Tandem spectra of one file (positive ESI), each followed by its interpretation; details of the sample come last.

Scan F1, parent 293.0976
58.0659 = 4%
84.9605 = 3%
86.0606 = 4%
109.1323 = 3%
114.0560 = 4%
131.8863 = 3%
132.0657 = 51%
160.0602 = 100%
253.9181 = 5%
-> [M+H]+ of C10H16N2O8; probably EDTA, O=C(O)CN(CCN(CC(=O)O)CC(=O)O)CC(=O)O or a near isomer. Class: Carboxylic acids and derivatives. (p = 0.84). Eluted at 0.1 min.
Peak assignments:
- 160.0602: C6H10NO4+
- 132.0657: C5H10NO3+
- 86.0606: C4H8NO+
- 58.0659: C3H8N+
Candidates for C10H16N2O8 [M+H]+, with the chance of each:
- EDTA, O=C(O)CN(CCN(CC(=O)O)CC(=O)O)CC(=O)O 47%
- something else 53%

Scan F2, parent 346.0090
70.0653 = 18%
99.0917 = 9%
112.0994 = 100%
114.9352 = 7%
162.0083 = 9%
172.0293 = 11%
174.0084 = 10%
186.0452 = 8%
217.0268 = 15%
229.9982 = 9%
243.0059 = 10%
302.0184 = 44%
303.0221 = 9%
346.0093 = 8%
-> Losses from the precursor: CO2 to 302.0184. Low-mass fragments fit 99.0917 C5H11N2+, 70.0653 C4H8N+. Eluted at 0.4 min.

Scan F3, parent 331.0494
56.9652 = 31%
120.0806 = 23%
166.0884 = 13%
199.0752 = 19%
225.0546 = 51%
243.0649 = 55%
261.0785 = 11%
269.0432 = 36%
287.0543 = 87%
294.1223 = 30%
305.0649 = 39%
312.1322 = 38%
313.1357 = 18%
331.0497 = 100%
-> Reads as metal adduct ion. (p = 0.50). Eluted at 0.5 min.

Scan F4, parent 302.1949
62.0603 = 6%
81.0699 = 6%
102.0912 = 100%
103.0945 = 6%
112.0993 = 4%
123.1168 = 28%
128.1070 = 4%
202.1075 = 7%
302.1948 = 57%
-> [M+H]+ of C15H27NO5; best candidate, uncertain: CC1(C)CC(OC(=O)CCC(=O)O)CC(C)(C)N1CCO. (p = 0.65). Eluted at 0.5 min.
Peak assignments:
- 302.1948: C15H28NO5+ (precursor)
- 202.1075: C9H16NO4+
- 128.1070: C7H14NO+
- 123.1168: C9H15+
- 102.0912: C5H12NO+
- 81.0699: C6H9+
- 62.0603: C2H8NO+
Candidates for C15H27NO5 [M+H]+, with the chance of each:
- CC1(C)CC(OC(=O)CCC(=O)O)CC(C)(C)N1CCO 65%
- CC1(C)CC(O)CC(C)(C)N1CCOC(=O)CCC(=O)O 5%
- CCON1C(C)(C)CC(OC(=O)CCC(=O)O)CC1(C)C 4%
- CC(O)N1C(C)(C)CC(OC(=O)CCC(=O)O)CC1(C)C 3%
- something else 23%

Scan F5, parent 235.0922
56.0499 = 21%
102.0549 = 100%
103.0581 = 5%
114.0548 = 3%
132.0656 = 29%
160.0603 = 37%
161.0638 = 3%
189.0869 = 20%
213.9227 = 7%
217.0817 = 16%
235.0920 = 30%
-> Likely Ethylenediaminetriacetic acid, O=C(O)CNCCN(CC(=O)O)CC(=O)O (C8H14N2O6, [M+H]+). (p = 0.71). Eluted at 0.6 min.
Peak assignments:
- 235.0920: C8H15N2O6+ (precursor)
- 217.0817: C8H13N2O5+
- 189.0869: C7H13N2O4+
- 160.0603: C6H10NO4+ from *CCN(CC(=O)O)CC(=O)O
- 132.0656: C5H10NO3+
- 102.0549: C4H8NO2+ from *CCNCC(=O)O
- 56.0499: C3H6N+
Candidates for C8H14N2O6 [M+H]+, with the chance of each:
- Ethylenediaminetriacetic acid, O=C(O)CNCCN(CC(=O)O)CC(=O)O 71%
- something else 29%

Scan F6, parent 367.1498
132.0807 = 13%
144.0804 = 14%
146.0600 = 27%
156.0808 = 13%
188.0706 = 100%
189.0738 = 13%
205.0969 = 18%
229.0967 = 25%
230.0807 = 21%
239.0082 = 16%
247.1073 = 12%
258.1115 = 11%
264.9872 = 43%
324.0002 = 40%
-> [M+H]+ of C17H22N2O7; best candidate, uncertain: Tryptophan 2-C-mannoside, NC(Cc1c(C2OC(CO)C(O)C(O)C2O)[nH]c2ccccc12)C(=O)O. (p = 0.54). Eluted at 0.6 min.
Peak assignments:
- 258.1115: C15H16NO3+
- 247.1073: C13H15N2O3+
- 230.0807: C13H12NO3+
- 229.0967: C13H13N2O2+
- 205.0969: C11H13N2O2+
- 188.0706: C11H10NO2+
- 156.0808: C11H10N+
- 146.0600: C9H8NO+
- 144.0804: C10H10N+
- 132.0807: C9H10N+
Candidates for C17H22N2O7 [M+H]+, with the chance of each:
- Tryptophan 2-C-mannoside, NC(Cc1c(C2OC(CO)C(O)C(O)C2O)[nH]c2ccccc12)C(=O)O 54%
- 1-beta-D-Glucopyranosyl-L-tryptophan, NC(Cc1cn(C2OC(CO)C(O)C(O)C2O)c2ccccc12)C(=O)O 17%
- something else 29%

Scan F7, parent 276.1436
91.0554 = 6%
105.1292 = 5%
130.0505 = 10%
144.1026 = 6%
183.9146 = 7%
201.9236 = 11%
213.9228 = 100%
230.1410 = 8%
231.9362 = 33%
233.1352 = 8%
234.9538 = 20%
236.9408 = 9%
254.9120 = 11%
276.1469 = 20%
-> Low-mass fragments fit 144.1026 C7H14NO2+, 130.0505 C5H8NO3+. Eluted at 0.6 min.

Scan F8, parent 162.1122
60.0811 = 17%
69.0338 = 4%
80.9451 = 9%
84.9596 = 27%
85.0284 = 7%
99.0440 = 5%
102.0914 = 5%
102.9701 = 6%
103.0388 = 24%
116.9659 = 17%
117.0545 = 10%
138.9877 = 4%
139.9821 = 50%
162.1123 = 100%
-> The ion is C7H16NO3+. Eluted at 0.6 min.

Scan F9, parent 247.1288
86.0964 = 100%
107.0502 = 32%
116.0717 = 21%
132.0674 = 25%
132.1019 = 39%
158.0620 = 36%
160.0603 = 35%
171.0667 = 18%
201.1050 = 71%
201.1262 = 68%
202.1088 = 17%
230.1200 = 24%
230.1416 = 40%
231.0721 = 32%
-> Likely formula C10H18N2O5 ([M+H]+, ion C10H19N2O5+). Eluted at 0.6 min.

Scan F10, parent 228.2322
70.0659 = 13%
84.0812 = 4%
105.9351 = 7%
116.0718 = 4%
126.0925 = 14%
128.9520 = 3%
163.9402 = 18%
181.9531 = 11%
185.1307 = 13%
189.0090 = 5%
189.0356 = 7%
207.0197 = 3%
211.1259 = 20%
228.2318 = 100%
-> Tentative composition C14H30NO+. A better scan would help confirm this. Eluted at 0.7 min.

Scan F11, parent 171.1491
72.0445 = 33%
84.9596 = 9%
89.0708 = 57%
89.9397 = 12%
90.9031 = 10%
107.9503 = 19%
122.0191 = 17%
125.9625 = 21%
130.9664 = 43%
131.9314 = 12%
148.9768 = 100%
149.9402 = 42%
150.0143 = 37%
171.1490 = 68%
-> Tentative composition C9H19N2O+. A better scan would help confirm this. Some main peaks are unassigned, so the spectrum may be mixed. Eluted at 0.7 min.

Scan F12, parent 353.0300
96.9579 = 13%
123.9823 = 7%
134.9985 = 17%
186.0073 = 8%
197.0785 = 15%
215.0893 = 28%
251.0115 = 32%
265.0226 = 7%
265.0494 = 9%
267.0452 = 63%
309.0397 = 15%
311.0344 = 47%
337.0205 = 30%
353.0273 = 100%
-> Losses from the precursor: CO2 to 309.0397. Eluted at 0.7 min.

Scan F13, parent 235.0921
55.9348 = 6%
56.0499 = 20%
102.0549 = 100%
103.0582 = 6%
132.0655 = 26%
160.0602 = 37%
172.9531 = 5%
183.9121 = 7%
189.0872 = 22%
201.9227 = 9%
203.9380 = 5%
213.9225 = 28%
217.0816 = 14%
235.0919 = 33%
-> Likely Ethylenediaminetriacetic acid, O=C(O)CNCCN(CC(=O)O)CC(=O)O (C8H14N2O6, [M+H]+). (p = 0.72). Eluted at 0.7 min.
Peak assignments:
- 235.0919: C8H15N2O6+ (precursor)
- 217.0816: C8H13N2O5+
- 189.0872: C7H13N2O4+
- 160.0602: C6H10NO4+ from *CCN(CC(=O)O)CC(=O)O
- 132.0655: C5H10NO3+
- 102.0549: C4H8NO2+ from *CCNCC(=O)O
- 56.0499: C3H6N+
Candidates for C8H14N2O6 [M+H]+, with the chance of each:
- Ethylenediaminetriacetic acid, O=C(O)CNCCN(CC(=O)O)CC(=O)O 72%
- something else 28%

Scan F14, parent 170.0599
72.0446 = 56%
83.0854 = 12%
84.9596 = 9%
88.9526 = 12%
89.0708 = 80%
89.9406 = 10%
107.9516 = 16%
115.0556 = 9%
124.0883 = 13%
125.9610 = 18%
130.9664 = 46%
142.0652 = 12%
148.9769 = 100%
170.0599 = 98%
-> Tentative composition C11H8NO+. The call may need more than this one scan. Some main peaks are unassigned, so the spectrum may be mixed. Eluted at 0.7 min.

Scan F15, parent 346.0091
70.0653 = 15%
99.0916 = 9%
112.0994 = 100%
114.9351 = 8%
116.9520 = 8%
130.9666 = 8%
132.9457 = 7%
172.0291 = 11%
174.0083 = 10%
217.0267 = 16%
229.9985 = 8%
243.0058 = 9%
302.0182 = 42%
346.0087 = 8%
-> Losses from the precursor: CO2 to 302.0182. Low-mass fragments fit 99.0916 C5H11N2+, 70.0653 C4H8N+. Eluted at 0.8 min.

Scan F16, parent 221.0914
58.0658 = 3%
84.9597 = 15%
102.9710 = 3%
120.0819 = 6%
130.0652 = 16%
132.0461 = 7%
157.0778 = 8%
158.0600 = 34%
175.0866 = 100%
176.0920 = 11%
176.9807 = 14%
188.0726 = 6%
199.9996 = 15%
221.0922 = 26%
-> Likely formula C11H12N2O3 ([M+H]+, ion C11H13N2O3+). A better scan would help confirm this. (p = 0.80). Eluted at 0.8 min.
Peak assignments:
- 221.0922: C11H13N2O3+ (precursor)
- 175.0866: C10H11N2O+
- 158.0600: C10H8NO+
- 130.0652: C9H8N+
Candidates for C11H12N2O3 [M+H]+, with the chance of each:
- Oxindolylalanine, NC(CC1C(=O)Nc2ccccc21)C(=O)O 7%
- 2-hydroxy-tryptophan, NC(Cc1c(O)[nH]c2ccccc12)C(=O)O 5%
- something else 88%

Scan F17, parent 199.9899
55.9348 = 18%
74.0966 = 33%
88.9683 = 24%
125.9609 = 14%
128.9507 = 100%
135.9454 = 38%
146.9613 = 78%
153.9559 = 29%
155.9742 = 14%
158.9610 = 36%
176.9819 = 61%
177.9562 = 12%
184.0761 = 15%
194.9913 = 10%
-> Reads as inorganic or metal-containing ion. (p = 0.80). Eluted at 0.9 min.

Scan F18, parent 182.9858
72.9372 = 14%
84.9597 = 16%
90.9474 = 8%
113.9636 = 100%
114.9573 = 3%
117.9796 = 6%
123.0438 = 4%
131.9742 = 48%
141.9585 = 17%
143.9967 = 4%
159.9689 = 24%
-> Reads as inorganic or metal-containing ion. (p = 0.80). Eluted at 0.9 min.

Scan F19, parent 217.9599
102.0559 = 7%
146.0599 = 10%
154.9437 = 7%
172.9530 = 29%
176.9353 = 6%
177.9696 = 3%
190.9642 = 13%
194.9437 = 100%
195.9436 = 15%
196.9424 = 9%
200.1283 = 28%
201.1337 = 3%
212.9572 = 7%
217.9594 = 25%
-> Reads as inorganic or metal-containing ion. (p = 0.80). Eluted at 0.9 min.

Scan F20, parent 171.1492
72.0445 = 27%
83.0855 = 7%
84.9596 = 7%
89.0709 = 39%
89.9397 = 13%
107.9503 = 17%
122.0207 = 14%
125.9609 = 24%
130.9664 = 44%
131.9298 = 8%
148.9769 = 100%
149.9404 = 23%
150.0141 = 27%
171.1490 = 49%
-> Tentative composition C9H19N2O+. A better scan would help confirm this. Some main peaks are unassigned, so the spectrum may be mixed. Eluted at 0.9 min.

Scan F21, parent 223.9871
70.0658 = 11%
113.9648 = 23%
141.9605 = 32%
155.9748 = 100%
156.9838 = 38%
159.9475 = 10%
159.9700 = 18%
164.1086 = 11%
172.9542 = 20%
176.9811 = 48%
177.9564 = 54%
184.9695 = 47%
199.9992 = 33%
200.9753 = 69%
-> Reads as inorganic or metal-containing ion. (p = 0.80). Eluted at 0.9 min.

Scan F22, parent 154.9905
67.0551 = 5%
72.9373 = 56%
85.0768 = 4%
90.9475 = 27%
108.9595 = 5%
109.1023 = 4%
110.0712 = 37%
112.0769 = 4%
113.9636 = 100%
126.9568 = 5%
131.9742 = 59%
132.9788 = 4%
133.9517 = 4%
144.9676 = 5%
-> Reads as inorganic or metal-containing ion. (p = 0.80). Eluted at 1.0 min.

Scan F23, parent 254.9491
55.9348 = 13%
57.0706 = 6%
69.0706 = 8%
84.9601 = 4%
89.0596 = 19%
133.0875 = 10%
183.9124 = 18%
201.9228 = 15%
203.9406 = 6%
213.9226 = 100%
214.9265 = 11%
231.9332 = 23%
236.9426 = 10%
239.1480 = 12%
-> Reads as inorganic or metal-containing ion. (p = 0.80). Eluted at 1.0 min.

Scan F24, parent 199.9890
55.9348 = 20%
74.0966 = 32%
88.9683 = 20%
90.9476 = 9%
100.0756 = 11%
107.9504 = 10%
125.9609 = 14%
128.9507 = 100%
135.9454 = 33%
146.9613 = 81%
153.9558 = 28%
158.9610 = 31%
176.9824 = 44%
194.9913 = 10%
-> Reads as inorganic or metal-containing ion. (p = 0.80). Eluted at 1.0 min.

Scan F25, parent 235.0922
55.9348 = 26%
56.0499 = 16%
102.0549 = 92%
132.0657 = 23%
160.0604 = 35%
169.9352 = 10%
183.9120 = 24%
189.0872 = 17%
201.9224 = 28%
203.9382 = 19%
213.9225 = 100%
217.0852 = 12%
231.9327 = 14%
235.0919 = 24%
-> The ion is C8H15N2O6+. Eluted at 1.1 min.

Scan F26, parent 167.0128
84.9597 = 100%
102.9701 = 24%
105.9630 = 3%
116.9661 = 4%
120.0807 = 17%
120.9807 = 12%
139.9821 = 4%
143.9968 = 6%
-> Reads as inorganic or metal-containing ion. (p = 0.80). Eluted at 1.1 min.

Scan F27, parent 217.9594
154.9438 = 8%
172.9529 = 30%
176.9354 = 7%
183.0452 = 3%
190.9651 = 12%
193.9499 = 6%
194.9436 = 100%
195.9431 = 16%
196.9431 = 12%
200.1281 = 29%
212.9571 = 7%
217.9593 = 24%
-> Reads as inorganic or metal-containing ion. (p = 0.80). Eluted at 1.1 min.

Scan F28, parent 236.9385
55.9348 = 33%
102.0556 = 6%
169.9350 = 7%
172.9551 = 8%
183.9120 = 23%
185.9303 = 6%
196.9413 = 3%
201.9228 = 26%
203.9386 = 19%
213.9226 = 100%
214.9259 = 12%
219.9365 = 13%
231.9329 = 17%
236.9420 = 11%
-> Reads as inorganic or metal-containing ion. (p = 0.80). Eluted at 1.1 min.

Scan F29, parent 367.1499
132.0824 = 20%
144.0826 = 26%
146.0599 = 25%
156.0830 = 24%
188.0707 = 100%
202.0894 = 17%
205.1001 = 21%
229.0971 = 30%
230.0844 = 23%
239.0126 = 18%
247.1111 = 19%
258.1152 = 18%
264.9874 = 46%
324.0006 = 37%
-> The ion is C17H23N2O7+. A better scan would help confirm this. Some main peaks are unassigned, so the spectrum may be mixed. Eluted at 1.1 min.

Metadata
Organism: Homo sapiens
Acquired on: Q Exactive
Study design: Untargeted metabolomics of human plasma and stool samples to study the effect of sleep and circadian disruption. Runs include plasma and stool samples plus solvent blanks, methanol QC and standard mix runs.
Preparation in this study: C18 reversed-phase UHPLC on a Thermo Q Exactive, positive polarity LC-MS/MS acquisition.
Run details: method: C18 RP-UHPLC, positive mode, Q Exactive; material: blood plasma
Title: ONR HumanStudy
MassIVE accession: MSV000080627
